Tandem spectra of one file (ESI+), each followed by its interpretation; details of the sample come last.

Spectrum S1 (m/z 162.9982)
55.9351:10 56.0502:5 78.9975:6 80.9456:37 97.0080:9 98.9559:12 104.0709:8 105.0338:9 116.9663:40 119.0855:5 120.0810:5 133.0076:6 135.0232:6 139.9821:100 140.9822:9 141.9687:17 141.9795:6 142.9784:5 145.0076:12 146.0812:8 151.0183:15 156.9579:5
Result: Reads as inorganic or metal-containing ion. This scan alone may not settle the call. Eluted at 0.7 min.

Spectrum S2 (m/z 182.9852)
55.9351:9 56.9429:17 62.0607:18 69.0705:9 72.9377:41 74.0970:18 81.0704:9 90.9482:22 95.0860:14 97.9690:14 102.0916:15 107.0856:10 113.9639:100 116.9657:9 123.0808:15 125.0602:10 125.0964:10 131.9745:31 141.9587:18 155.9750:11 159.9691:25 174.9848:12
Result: Reads as inorganic or metal-containing ion. This scan alone may not settle the call. Eluted at 0.7 min.

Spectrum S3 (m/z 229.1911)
55.0187:10[C3H3O+] 55.9350:32 57.0342:15[C3H5O+] 57.0706:10[C4H9+] 67.0549:7[C5H7+] 69.0340:9[C4H5O+] 71.9299:11 72.9379:15 74.0971:49[C4H12N+] 81.0704:10[C6H9+] 90.9481:18 105.9349:10 112.0760:100[C6H10NO+] 113.0599:8[C6H9O2+] 128.9509:8 130.0865:27[C6H12NO2+] 154.0864:12 172.0970:9 172.1122:10 174.1274:12 208.9554:9 224.2399:9
Result: Tentative composition C12H25N2O2+. This ion alone may not settle the call. Eluted at 0.7 min.

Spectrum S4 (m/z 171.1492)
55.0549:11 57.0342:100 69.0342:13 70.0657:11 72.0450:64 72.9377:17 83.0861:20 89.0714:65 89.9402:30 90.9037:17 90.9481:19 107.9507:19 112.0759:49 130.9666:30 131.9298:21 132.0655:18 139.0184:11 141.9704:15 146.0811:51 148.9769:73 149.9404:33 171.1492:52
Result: C9H19N2O+; most likely C9H18N2O as [M+H]+. No structure assigned. Eluted at 0.7 min.

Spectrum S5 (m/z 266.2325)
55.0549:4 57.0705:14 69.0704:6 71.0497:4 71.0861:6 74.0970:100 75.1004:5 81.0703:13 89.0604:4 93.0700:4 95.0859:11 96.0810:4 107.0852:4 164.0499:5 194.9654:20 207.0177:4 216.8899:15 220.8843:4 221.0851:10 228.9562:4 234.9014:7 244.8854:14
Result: Low-mass fragments fit 74.0970 C4H12N+, 57.0705 C4H9+. Eluted at 0.7 min.

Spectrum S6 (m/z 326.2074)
55.0550:3 57.0706:9[C4H9+] 73.0289:6[C3H5O2+] 74.0970:100[C4H12N+] 75.0936:2 75.1002:4 87.0448:3 89.0602:12 98.9844:8 133.0857:3 152.0707:17[C8H10NO2+] 187.1110:4 194.0807:17 194.9669:4 199.0067:3 218.0404:18 222.9599:8 303.3399:5
Result: Tentative composition C16H28N3O4+. Eluted at 0.7 min.

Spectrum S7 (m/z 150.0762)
56.0502:35[C3H6N+] 57.0342:37[C3H5O+] 68.0501:10[C4H6N+] 79.0547:11 86.0606:26[C4H8NO+] 90.9036:12 93.0704:23 95.0496:11 104.0710:48[C4H10NO2+] 105.9633:19 107.0496:11 107.0857:17 109.0651:12 110.0602:14 111.0443:16 122.0194:18 122.0813:24[C4H12NO3+] 123.0803:11 125.0601:22 128.0197:14 132.0656:100[C5H10NO3+] 132.1020:21
Result: C5H12NO4+; most likely C5H11NO4 as [M+H]+. No structure assigned. Eluted at 0.7 min.

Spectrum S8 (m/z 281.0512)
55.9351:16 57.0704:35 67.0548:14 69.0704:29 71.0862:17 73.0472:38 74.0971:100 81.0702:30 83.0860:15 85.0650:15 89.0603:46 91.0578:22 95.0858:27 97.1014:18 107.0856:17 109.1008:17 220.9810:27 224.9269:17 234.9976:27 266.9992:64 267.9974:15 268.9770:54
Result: Probably not a sample metabolite as such: magnesium adduct ion, MgC8H16NO6Cl+. Eluted at 0.7 min.

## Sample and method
Source given for the study: environmental samples
Mass spectrometer: Q Exactive HF
Preparation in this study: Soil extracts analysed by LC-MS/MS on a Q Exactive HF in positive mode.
Setting: forest
Method: positive mode LC-MS/MS, Q Exactive HF
Material: forest soil
Data set: Tuebingen Forest Soil Meta-Metabolome
